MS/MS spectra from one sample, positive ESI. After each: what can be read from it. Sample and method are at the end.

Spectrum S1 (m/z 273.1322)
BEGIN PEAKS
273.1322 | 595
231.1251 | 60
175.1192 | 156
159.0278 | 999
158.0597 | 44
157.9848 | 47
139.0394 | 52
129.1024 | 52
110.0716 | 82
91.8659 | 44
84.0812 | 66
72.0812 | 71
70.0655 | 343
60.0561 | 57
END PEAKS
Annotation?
Best ion formula, uncertain: C12H18N4NaO2+. Elutes at 31 s.
Peaks:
- 273.1322 = C12H18N4NaO2+ (precursor)
- 231.1251 = C12H15N4O+ (loss of H3NaO)
- 175.1192 = C6H15N4O2+ (loss of C6H3Na)
- 159.0278 = C5H4N4NaO+
- 158.0597 = C10H8NO+
- 129.1024 = C6H13N2O+
- 110.0716 = C5H8N3+
- 84.0812 = C5H10N+
- 72.0812 = C4H10N+
- 70.0655 = C4H8N+

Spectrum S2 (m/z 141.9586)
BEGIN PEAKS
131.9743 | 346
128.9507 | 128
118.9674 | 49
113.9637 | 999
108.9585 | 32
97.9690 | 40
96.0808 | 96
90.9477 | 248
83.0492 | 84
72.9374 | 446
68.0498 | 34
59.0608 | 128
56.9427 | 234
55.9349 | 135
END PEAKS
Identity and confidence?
Reads as inorganic or metal-containing ion. Elutes at 24 s.

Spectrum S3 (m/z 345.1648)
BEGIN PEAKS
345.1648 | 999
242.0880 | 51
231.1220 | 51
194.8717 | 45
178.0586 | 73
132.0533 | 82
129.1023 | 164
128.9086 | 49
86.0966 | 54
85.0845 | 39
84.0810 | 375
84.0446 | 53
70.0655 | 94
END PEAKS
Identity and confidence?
Fragments with one fitting formula: 129.1023 C6H13N2O+, 86.0966 C5H12N+, 84.0810 C5H10N+, 84.0446 C4H6NO+, 70.0655 C4H8N+. Elutes at 21 s.

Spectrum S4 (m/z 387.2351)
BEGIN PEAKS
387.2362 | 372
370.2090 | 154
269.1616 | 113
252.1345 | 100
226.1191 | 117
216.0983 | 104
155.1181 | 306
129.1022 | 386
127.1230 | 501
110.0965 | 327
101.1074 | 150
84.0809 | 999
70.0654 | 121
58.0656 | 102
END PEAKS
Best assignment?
Best ion formula, uncertain: C16H31N6O5+. Elutes at 24 s.
Peaks:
- 387.2362 = C16H31N6O5+ (precursor)
- 370.2090 = C16H28N5O5+ (loss of NH3)
- 269.1616 = C12H21N4O3+
- 252.1345 = C12H18N3O3+
- 226.1191 = C10H16N3O3+
- 216.0983 = C8H14N3O4+
- 155.1181 = C8H15N2O+
- 129.1022 = C6H13N2O+
- 127.1230 = C7H15N2+
- 110.0965 = C7H12N+
- 101.1074 = C5H13N2+
- 84.0809 = C5H10N+
- 70.0654 = C4H8N+
- 58.0656 = C3H8N+

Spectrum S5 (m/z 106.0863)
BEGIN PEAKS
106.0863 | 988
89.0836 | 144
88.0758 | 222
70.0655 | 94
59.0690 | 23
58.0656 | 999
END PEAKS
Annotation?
[M+H]+ of C4H11NO2, probably Diethanolamine, OCCNCCO. Elutes at 18 s.
Chance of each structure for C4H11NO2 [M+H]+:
- 0.78 Diethanolamine, OCCNCCO
- 0.22 other
Peaks:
- 106.0863 = C4H12NO2+ (precursor)
- 88.0758 = C4H10NO+ (loss of H2O)
- 70.0655 = C4H8N+ (loss of 2 H2O)
- 58.0656 = C3H8N+ (loss of CH4O2)

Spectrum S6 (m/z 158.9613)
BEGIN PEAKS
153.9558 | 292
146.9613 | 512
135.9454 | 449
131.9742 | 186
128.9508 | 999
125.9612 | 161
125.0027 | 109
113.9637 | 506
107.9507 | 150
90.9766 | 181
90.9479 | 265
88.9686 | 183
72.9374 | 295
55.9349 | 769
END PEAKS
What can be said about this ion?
Reads as inorganic or metal-containing ion. Elutes at 3 s.

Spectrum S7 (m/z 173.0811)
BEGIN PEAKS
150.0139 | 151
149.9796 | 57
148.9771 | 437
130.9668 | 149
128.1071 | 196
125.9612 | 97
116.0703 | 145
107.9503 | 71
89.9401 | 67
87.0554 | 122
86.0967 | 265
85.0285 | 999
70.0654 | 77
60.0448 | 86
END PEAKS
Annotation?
Fragments with one fitting formula: 116.0703 C5H10NO2+, 85.0285 C4H5O2+, 70.0654 C4H8N+. Elutes at 40 s.

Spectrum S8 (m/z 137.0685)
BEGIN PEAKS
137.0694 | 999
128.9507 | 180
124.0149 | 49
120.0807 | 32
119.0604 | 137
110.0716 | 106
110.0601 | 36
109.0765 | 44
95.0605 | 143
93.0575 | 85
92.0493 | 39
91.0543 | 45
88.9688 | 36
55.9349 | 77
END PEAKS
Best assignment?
Ion formula C5H10N2NaO+; adduct and structure open. Another ion of the same compound would help confirm this. Elutes at 17 s.

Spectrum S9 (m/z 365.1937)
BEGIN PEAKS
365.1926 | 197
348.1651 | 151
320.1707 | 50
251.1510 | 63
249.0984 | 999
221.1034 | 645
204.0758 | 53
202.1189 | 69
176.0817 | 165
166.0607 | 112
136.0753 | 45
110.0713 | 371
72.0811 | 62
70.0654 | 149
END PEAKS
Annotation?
Likely formula C16H24N6O4 ([M+H]+, ion C16H25N6O4+). Elutes at 25 s.
Chance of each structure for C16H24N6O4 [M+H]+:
- 0.27 CC(C)C(NC(=O)C(Cc1cnc[nH]1)NC(=O)C1CCC(=O)N1)C(N)=O
- 0.73 other
Peaks:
- 365.1926 = C16H25N6O4+ (precursor)
- 251.1510 = C12H19N4O2+
- 249.0984 = C11H13N4O3+
- 221.1034 = C10H13N4O2+
- 202.1189 = C8H16N3O3+
- 176.0817 = C9H10N3O+
- 166.0607 = C7H8N3O2+
- 136.0753 = C8H10NO+
- 110.0713 = C5H8N3+
- 72.0811 = C4H10N+
- 70.0654 = C4H8N+

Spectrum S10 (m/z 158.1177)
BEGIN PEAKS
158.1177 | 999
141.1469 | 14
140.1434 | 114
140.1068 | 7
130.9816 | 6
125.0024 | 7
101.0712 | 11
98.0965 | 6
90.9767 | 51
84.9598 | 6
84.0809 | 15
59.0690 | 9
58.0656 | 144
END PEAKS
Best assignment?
Ion formula C8H16NO2+; adduct and structure open. Elutes at 19 s.

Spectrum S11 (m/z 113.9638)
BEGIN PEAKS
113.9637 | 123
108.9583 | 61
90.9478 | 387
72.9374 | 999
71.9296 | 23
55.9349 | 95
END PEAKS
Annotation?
Reads as inorganic or metal-containing ion. Elutes at 2 s.

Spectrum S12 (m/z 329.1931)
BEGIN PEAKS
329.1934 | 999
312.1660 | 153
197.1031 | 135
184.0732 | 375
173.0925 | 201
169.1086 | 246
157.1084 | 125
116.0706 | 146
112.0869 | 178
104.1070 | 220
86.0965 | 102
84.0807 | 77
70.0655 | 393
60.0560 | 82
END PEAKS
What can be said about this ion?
Losses from the precursor: NH3 to 312.1660. Fragments with one fitting formula: 169.1086 C7H13N4O+, 157.1084 C6H13N4O+, 116.0706 C5H10NO2+, 112.0869 C5H10N3+, 104.1070 C5H14NO+, 86.0965 C5H12N+, 84.0807 C5H10N+, 70.0655 C4H8N+. Elutes at 35 s.

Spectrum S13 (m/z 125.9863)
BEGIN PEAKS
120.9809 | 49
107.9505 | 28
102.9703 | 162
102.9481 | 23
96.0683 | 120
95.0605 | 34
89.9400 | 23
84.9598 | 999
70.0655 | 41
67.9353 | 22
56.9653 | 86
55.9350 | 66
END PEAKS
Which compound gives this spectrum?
Probably not a sample metabolite as such: calcium adduct ion, CaC3H4NO2+. Elutes at 40 s.

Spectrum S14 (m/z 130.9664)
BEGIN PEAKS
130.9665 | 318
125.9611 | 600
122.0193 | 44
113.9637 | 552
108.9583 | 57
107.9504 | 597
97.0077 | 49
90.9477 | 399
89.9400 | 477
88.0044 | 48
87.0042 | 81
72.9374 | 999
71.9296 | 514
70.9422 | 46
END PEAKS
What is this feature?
Reads as inorganic or metal-containing ion. Elutes at 3 s.

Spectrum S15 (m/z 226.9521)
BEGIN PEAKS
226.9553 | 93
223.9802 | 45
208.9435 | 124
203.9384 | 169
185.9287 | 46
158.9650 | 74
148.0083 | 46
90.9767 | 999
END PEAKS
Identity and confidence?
Reads as inorganic or metal-containing ion. Elutes at 4 s.

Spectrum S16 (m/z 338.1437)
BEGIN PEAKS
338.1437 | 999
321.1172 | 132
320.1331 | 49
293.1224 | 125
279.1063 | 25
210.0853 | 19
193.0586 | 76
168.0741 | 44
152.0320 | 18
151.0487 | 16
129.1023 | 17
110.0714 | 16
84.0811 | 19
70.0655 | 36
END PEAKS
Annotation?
[M+Na]+ of C12H21N5O5; probably N2-Acetyl-glutaminyl-glutamamide, CC(=O)NC(CCC(N)=O)C(=O)NC(CCC(N)=O)C(N)=O or a near isomer. Class: Carboxylic acids and derivatives. Elutes at 18 s.
Chance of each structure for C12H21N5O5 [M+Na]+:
- 0.76 N2-Acetyl-glutaminyl-glutamamide, CC(=O)NC(CCC(N)=O)C(=O)NC(CCC(N)=O)C(N)=O
- 0.24 other
Peaks:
- 338.1437 = C12H21N5NaO5+ (precursor)
- 321.1172 = C12H18N4NaO5+ (loss of NH3)
- 320.1331 = C12H19N5NaO4+ (loss of H2O)
- 293.1224 = C11H18N4NaO4+ (loss of CH3NO)
- 279.1063 = C10H16N4NaO4+ (loss of C2H5NO)
- 210.0853 = C7H13N3NaO3+
- 193.0586 = C7H10N2NaO3+
- 168.0741 = C5H11N3NaO2+
- 152.0320 = C5H7NNaO3+
- 129.1023 = C6H13N2O+
- 110.0714 = C5H8N3+
- 84.0811 = C5H10N+
- 70.0655 = C4H8N+

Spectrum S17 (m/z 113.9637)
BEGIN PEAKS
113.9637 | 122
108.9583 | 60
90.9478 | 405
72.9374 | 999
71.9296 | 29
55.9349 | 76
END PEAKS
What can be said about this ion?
Reads as inorganic or metal-containing ion. Elutes at 34 s.

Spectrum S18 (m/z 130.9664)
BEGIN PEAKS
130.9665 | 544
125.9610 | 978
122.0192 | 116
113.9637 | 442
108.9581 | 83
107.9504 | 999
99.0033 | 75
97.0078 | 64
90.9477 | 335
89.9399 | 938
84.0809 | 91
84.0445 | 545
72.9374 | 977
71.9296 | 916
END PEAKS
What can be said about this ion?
Probably not a sample metabolite as such: iron adduct ion, FeC2H5NO2+. Elutes at 36 s.

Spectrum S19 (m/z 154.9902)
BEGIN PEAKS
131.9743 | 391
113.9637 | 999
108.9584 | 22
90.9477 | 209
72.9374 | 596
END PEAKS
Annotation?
Reads as inorganic or metal-containing ion. Elutes at 6 s.

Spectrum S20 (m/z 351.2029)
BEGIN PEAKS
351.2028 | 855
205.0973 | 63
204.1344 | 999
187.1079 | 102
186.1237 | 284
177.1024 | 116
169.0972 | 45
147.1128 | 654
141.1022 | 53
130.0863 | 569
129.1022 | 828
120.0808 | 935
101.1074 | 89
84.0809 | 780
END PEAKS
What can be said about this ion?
[M+H]+ of C17H26N4O4; a weak lead is phenylalanylglycyllysine, NCCCCC(NC(=O)CNC(=O)C(N)Cc1ccccc1)C(=O)O or something close to it. Class: Polypeptides. Elutes at 37 s.
Chance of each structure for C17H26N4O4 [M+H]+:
- 0.66 phenylalanylglycyllysine, NCCCCC(NC(=O)CNC(=O)C(N)Cc1ccccc1)C(=O)O
- 0.34 other
Peaks:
- 351.2028 = C17H27N4O4+ (precursor)
- 205.0973 = C11H13N2O2+
- 204.1344 = C8H18N3O3+
- 187.1079 = C8H15N2O3+
- 186.1237 = C8H16N3O2+
- 177.1024 = C10H13N2O+
- 169.0972 = C8H13N2O2+
- 147.1128 = C6H15N2O2+
- 141.1022 = C7H13N2O+
- 130.0863 = C6H12NO2+
- 129.1022 = C6H13N2O+
- 120.0808 = C8H10N+
- 101.1074 = C5H13N2+
- 84.0809 = C5H10N+

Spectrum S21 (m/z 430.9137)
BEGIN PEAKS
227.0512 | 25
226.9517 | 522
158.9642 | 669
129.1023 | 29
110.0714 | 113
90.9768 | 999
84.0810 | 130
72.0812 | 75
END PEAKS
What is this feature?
Probably not a sample metabolite as such: salt cluster ion, C6H6O12Na7+. Elutes at 17 s.

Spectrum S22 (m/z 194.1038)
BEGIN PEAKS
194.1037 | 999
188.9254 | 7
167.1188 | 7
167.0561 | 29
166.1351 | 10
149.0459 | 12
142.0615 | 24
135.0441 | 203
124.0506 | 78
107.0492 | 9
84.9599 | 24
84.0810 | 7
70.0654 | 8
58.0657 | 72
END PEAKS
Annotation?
Likely formula C8H11N5O ([M+H]+, ion C8H12N5O+). Elutes at 26 s.

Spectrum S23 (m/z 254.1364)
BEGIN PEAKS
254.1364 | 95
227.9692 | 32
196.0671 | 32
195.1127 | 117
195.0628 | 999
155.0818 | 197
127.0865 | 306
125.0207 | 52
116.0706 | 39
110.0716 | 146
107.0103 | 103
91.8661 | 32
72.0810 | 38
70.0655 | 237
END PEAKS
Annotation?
A weak lead: CAR 4:0, C11H21NO4, [M+Na]+. Elutes at 36 s.
Peaks:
- 254.1364 = C11H21NNaO4+ (precursor)
- 195.0628 = C8H12NaO4+ (loss of C3H9N)
- 125.0207 = C4H6NaO3+
- 107.0103 = C4H4NaO2+
- 70.0655 = C4H8N+

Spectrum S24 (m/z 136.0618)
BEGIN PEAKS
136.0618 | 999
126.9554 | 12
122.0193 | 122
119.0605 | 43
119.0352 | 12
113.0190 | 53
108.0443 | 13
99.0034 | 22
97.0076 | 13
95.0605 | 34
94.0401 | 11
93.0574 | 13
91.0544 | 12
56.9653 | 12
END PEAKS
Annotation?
Best ion formula, uncertain: C5H6N5+. Elutes at 22 s.

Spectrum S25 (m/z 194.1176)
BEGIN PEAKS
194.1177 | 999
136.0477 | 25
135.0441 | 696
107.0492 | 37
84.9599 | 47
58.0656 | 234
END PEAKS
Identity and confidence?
[M]+ of C11H16NO2; best candidate, uncertain: (4-carboxyphenyl)methyl-trimethylazanium, C[N+](C)(C)Cc1ccc(C(=O)O)cc1. Elutes at 3 s.
Chance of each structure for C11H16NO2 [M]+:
- 0.58 (4-carboxyphenyl)methyl-trimethylazanium, C[N+](C)(C)Cc1ccc(C(=O)O)cc1
- 0.06 (3-carboxyphenyl)methyl-trimethylazanium, C[N+](C)(C)Cc1cccc(C(=O)O)c1
- 0.36 other
Peaks:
- 194.1177 = C11H16NO2+ (precursor)
- 135.0441 = C8H7O2+ (loss of C3H9N)
- 107.0492 = C7H7O+ (loss of C4H9NO)
- 58.0656 = C3H8N+

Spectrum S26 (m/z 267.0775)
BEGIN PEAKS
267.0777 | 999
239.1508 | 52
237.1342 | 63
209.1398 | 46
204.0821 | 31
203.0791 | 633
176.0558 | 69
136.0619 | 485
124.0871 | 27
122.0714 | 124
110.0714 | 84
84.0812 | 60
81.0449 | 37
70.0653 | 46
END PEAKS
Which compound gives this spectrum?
Best ion formula, uncertain: C10H16N2NaO3S+. Elutes at 27 s.
Chance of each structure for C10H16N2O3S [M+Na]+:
- 0.50 Cyclo(L-Pro-OMet), C[S+]([O-])CCC1NC(=O)C2CCCN2C1=O
- 0.50 other
Peaks:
- 267.0777 = C10H16N2NaO3S+ (precursor)
- 203.0791 = C9H12N2NaO2+ (loss of CH4OS)
- 176.0558 = C7H9N2NaO2+•
- 84.0812 = C5H10N+
- 81.0449 = C4H5N2+
- 70.0653 = C4H8N+

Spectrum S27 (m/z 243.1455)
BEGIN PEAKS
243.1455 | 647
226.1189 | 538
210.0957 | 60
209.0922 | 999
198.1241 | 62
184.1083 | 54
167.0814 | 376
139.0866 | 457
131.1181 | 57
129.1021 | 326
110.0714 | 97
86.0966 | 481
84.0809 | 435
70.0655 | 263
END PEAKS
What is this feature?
Ion formula C10H19N4O3+; adduct and structure open. Elutes at 25 s.
Chance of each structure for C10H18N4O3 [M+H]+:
- 0.29 2-amino-N-(2-oxoazepan-3-yl)butanediamide, NC(=O)CC(N)C(=O)NC1CCCCNC1=O
- 0.03 2-[5-(4-aminobutyl)-3,6-dioxopiperazin-2-yl]acetamide, NCCCCC1NC(=O)C(CC(N)=O)NC1=O (in silico)
- 0.68 other
Peaks:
- 243.1455 = C10H19N4O3+ (precursor)
- 226.1189 = C10H16N3O3+ (loss of NH3)
- 198.1241 = C9H16N3O2+ (loss of CH3NO)
- 184.1083 = C8H14N3O2+ (loss of C2H5NO)
- 167.0814 = C8H11N2O2+ (loss of C2H8N2O)
- 139.0866 = C7H11N2O+
- 131.1181 = C6H15N2O+
- 129.1021 = C6H13N2O+
- 110.0714 = C5H8N3+
- 86.0966 = C5H12N+
- 84.0809 = C5H10N+
- 70.0655 = C4H8N+

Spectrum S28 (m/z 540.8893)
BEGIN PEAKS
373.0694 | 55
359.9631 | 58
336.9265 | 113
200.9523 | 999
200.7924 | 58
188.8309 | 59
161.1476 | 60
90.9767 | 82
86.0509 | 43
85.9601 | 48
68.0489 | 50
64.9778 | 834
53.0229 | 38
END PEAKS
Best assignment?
Reads as inorganic or metal-containing ion. Elutes at 16 s.

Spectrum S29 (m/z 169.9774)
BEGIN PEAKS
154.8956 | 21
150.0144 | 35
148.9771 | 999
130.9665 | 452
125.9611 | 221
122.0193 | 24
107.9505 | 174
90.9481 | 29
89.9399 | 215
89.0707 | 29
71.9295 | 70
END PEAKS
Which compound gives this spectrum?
Reads as inorganic or metal-containing ion. Elutes at 4 s.

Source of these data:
Source: Pseudomonas psychrophila
Mass spectrometer: Q Exactive
Preparation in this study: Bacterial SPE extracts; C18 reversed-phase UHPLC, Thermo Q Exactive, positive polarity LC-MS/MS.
Method: C18 RP, positive, Q Exactive
Dataset: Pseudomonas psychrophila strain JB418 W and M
Tags: bacteria, cheese culture
Accession: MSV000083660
